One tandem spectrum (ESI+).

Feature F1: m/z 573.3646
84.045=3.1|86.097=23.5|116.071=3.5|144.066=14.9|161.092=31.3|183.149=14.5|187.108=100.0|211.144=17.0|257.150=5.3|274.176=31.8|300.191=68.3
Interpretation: Best ion formula, uncertain: C31H49N4O6+. RT = 52 s

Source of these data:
Species: Zea mays
MS platform: Q-Exactive
Preparation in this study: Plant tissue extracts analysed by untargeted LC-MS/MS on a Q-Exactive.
Sample: material: seed; time: time point T2; treatment: uninoculated control
Data set: Corn Time Laps II
Tags: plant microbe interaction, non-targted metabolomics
